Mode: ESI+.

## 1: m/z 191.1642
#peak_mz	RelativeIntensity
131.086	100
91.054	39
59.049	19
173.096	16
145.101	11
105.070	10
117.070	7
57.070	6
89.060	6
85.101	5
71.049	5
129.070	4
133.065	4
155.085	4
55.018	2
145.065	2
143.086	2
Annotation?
Ion formula probably C10H23O3+. The call may need more than this one scan. Some main peaks are unassigned, so the spectrum may be mixed. Retention 171 s.

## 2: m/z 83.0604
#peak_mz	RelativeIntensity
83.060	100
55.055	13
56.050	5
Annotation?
Likely formula C4H6N2 ([M+H]+, ion C4H7N2+). Retention 150 s.

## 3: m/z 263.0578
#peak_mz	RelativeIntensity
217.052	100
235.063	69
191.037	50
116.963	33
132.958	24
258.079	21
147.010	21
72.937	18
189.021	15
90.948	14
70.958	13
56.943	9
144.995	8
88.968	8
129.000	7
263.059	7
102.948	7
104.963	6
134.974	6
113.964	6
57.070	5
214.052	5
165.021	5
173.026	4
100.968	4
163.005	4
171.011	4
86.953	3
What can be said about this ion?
Probably not a sample metabolite as such: iron adduct ion, FeC9H19O5+. (p = 0.91). Retention 164 s.

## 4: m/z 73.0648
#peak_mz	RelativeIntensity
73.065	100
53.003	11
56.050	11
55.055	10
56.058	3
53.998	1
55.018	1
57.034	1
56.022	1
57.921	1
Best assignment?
Ion formula C4H9O+; adduct and structure open. Possibly formed in the source. Retention 160 s.

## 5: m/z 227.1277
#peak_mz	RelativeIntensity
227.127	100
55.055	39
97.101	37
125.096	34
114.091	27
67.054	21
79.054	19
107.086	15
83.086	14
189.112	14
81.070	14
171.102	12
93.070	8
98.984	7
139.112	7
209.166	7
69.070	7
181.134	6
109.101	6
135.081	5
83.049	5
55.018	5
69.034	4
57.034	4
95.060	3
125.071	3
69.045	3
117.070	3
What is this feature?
Likely formula C12H18O4 ([M+H]+, ion C12H19O4+). (p = 0.86). Retention 156 s.
Chance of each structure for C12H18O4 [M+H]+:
  C#CCOC(=O)CCCCCCCC(=O)O (in silico): 15%
  something else: 85%
Fragment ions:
  55.018 = C3H3O+
  55.055 = C4H7+
  57.034 = C3H5O+
  67.054 = C5H7+
  69.034 = C4H5O+
  69.070 = C5H9+
  79.054 = C6H7+
  81.070 = C6H9+
  83.049 = C5H7O+
  83.086 = C6H11+
  93.070 = C7H9+
  97.101 = C7H13+
  107.086 = C8H11+
  109.101 = C8H13+
  117.070 = C9H9+
  125.096 = C8H13O+
  135.081 = C9H11O+ (loss of C3H8O3)
  139.112 = C9H15O+ (loss of C3H4O3)
  171.102 = C9H15O3+ (loss of C3H4O)
  189.112 = C9H17O4+ (loss of C3H2)
  227.127 = C12H19O4+ (precursor)

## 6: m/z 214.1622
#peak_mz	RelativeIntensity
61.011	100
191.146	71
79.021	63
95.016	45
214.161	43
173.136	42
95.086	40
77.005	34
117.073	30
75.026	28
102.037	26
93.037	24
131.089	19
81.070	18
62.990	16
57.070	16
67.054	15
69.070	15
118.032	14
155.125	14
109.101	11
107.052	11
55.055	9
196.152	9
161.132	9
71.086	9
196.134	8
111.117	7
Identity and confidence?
Ion formula probably C12H24NS+. The call may need more than this one scan. (p = 0.74). Retention 177 s.
Fragment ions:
  55.055 = C4H7+
  57.070 = C4H9+
  61.011 = C2H5S+
  67.054 = C5H7+
  69.070 = C5H9+
  71.086 = C5H11+
  75.026 = C3H7S+
  81.070 = C6H9+
  95.086 = C7H11+
  102.037 = C4H8NS+
  109.101 = C8H13+
  111.117 = C8H15+
  117.073 = C6H13S+ (loss of C6H11N)
  131.089 = C7H15S+ (loss of C5H9N)
  173.136 = C10H21S+ (loss of C2H3N)
  214.161 = C12H24NS+ (precursor)

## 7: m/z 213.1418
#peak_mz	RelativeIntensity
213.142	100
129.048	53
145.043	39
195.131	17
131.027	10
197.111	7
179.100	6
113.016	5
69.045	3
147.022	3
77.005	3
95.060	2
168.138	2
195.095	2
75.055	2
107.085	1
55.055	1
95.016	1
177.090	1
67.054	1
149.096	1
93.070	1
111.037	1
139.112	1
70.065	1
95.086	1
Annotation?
Neutral losses: H2O to 195.131. Small ions: 69.045 C3H5N2+. Retention 162 s.

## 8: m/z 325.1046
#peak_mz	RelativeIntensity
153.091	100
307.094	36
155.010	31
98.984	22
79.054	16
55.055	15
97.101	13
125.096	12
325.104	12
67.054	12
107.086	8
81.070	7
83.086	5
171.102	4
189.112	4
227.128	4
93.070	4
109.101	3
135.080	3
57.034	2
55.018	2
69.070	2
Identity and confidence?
Ion formula probably C12H22O8P+. This ion alone may not settle the call. (p = 0.88). Retention 156 s.
Fragment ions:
  55.055 = C4H7+
  67.054 = C5H7+
  79.054 = C6H7+
  81.070 = C6H9+
  83.086 = C6H11+
  97.101 = C7H13+
  98.984 = H4O4P+
  107.086 = C8H11+
  125.096 = C8H13O+
  153.091 = C9H13O2+
  155.010 = C3H8O5P+
  171.102 = C9H15O3+
  307.094 = C12H20O7P+ (loss of H2O)
  325.104 = C12H22O8P+ (precursor)

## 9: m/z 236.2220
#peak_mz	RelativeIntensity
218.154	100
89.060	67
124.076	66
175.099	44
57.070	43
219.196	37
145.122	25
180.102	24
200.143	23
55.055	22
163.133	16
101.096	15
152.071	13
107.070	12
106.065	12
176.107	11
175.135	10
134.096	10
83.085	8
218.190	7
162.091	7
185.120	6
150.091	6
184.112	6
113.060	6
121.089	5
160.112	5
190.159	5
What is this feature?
Ion formula C12H30NO3+; adduct and structure open. A better scan would help confirm this. Retention 185 s.

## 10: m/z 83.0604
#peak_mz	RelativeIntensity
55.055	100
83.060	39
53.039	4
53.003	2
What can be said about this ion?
Ion formula C4H7N2+; adduct and structure open. A better scan would help confirm this. Retention 184 s.

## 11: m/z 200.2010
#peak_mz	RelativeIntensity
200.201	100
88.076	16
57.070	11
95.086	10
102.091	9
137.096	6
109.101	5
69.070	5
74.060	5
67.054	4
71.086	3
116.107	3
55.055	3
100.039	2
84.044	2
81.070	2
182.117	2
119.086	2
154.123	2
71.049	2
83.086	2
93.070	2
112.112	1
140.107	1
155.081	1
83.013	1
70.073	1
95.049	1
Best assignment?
[M+H]+ of C12H25NO; probably Dodecanamide, CCCCCCCCCCCC(N)=O or a near isomer. Class: Fatty Acyls. (p = 0.72). Retention 185 s.
Chance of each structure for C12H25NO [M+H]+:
  Dodecanamide, CCCCCCCCCCCC(N)=O: 72%
  something else: 28%
Fragment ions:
  55.055 = C4H7+
  57.070 = C4H9+
  67.054 = C5H7+
  69.070 = C5H9+
  71.049 = C4H7O+
  71.086 = C5H11+
  74.060 = C3H8NO+
  81.070 = C6H9+
  83.086 = C6H11+
  88.076 = C4H10NO+
  93.070 = C7H9+
  95.086 = C7H11+
  102.091 = C5H12NO+ (loss of C7H14)
  109.101 = C8H13+ (loss of C4H13NO)
  112.112 = C7H14N+ (loss of C5H12O)
  116.107 = C6H14NO+ (loss of C6H12)
  200.201 = C12H26NO+ (precursor)

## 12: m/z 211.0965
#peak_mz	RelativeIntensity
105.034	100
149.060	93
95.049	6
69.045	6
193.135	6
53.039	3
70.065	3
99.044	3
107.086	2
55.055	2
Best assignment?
[M+H]+ of C11H14O4, probably 2-(2-Hydroxyethoxy)ethyl benzoate, O=C(OCCOCCO)c1ccccc1. Class: Benzene and substituted derivatives. (p = 0.73). Retention 165 s.
Chance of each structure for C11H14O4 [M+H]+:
  2-(2-Hydroxyethoxy)ethyl benzoate, O=C(OCCOCCO)c1ccccc1: 73%
  something else: 27%
Fragment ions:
  95.049 = C6H7O+
  105.034 = C7H5O+ benzoyl
  149.060 = C9H9O2+ (piece *CCOC(=O)c1ccccc1)

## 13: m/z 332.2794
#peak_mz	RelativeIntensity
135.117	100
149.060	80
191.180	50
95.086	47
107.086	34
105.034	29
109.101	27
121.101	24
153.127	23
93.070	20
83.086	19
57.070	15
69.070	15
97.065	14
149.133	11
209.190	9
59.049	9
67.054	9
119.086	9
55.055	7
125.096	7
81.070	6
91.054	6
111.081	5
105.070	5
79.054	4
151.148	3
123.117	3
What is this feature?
Likely formula C18H34O4 ([M+NH4]+, ion C18H38NO4+). (p = 0.86). Retention 181 s.
Chance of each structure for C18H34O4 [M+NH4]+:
  CC(C)CC(C)(C#CC(C)(CC(C)C)OCCO)OCCO: 19%
  something else: 81%
Fragment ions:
  55.055 = C4H7+
  57.070 = C4H9+
  59.049 = C3H7O+
  67.054 = C5H7+
  69.070 = C5H9+
  79.054 = C6H7+
  81.070 = C6H9+
  83.086 = C6H11+
  91.054 = C7H7+
  93.070 = C7H9+
  95.086 = C7H11+
  97.065 = C6H9O+
  105.034 = C7H5O+
  105.070 = C8H9+
  107.086 = C8H11+
  109.101 = C8H13+
  111.081 = C7H11O+
  119.086 = C9H11+
  121.101 = C9H13+
  125.096 = C8H13O+
  135.117 = C10H15+
  149.133 = C11H17+
  153.127 = C10H17O+

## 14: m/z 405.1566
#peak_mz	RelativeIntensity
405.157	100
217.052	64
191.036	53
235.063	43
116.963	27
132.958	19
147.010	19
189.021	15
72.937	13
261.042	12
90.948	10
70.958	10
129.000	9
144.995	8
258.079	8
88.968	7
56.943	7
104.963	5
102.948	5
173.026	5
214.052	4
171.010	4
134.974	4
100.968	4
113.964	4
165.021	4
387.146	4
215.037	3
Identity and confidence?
Probably not a sample metabolite as such: iron adduct ion, FeC17H33O7+. (p = 0.82). Retention 161 s.

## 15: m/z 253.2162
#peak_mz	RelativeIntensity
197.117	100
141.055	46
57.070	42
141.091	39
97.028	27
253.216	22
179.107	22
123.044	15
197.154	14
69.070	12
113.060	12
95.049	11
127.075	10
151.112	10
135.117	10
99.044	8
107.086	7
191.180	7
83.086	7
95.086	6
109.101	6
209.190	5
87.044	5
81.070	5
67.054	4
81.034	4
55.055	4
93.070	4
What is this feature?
Ion formula C16H29O2+; adduct and structure open. Retention 182 s.

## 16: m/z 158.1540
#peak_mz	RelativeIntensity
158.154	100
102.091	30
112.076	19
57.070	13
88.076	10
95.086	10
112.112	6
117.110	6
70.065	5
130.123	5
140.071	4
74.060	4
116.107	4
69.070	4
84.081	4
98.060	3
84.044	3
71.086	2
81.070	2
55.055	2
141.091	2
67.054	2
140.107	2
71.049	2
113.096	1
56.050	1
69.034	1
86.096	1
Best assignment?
Likely formula C9H19NO ([M+H]+, ion C9H20NO+). A better scan would help confirm this. (p = 0.92). Retention 183 s.
Chance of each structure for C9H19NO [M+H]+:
  N,N-dibutylformamide, CCCCN(C=O)CCCC: 11%
  N-(2-methylpropyl)pentanamide, CCCCC(=O)NCC(C)C: 3%
  something else: 86%
Fragment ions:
  55.055 = C4H7+
  56.050 = C3H6N+
  57.070 = C4H9+
  67.054 = C5H7+ (loss of C4H13NO)
  69.034 = C4H5O+ (loss of C5H15N)
  69.070 = C5H9+ (loss of C4H11NO)
  70.065 = C4H8N+ (loss of C5H12O)
  71.049 = C4H7O+ (loss of C5H13N)
  71.086 = C5H11+ (loss of C4H9NO)
  74.060 = C3H8NO+ (loss of C6H12)
  81.070 = C6H9+ (loss of C3H11NO)
  84.081 = C5H10N+ (loss of C4H10O)
  86.096 = C5H12N+ (loss of C4H8O)
  88.076 = C4H10NO+ (loss of C5H10)
  95.086 = C7H11+ (loss of C2H9NO)
  102.091 = C5H12NO+ (loss of C4H8)
  112.112 = C7H14N+ (loss of C2H6O)
  113.096 = C7H13O+ (loss of C2H7N)
  116.107 = C6H14NO+ (loss of C3H6)
  130.123 = C7H16NO+ (loss of C2H4)
  158.154 = C9H20NO+ (precursor)

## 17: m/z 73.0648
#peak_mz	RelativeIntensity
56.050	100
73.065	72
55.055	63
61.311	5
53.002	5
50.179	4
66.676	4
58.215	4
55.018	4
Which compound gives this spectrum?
Ion formula probably C4H9O+. Possibly formed in the source. Retention 179 s.

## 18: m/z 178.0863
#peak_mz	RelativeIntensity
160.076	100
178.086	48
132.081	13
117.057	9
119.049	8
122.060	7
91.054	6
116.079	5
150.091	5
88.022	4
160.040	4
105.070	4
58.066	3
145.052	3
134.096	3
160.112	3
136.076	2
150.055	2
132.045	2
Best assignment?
[M+H]+ of C10H11NO2, probably 5-Hydroxytryptophol, OCCc1c[nH]c2ccc(O)cc12. Class: Indoles and derivatives. (p = 0.82). Retention 149 s.
Chance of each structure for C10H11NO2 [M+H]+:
  5-Hydroxytryptophol, OCCc1c[nH]c2ccc(O)cc12: 82%
  something else: 18%
Fragment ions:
  91.054 = C7H7+ (loss of C3H5NO2)
  119.049 = C8H7O+ (loss of C2H5NO)
  122.060 = C7H8NO+ (loss of C3H4O)
  132.081 = C9H10N+ (loss of CH2O2)
  150.091 = C9H12NO+ (loss of CO)
  160.076 = C10H10NO+ (loss of H2O)
  178.086 = C10H12NO2+ (precursor)

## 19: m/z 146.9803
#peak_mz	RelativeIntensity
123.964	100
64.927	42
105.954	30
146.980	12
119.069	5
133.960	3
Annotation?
Reads as inorganic or metal-containing ion. (p = 0.80). Retention 162 s.

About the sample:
Instrument: Q Exactive
Sample: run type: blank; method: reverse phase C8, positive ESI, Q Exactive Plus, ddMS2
Dataset: Mice GIMap Large-Intestine Positive
Repository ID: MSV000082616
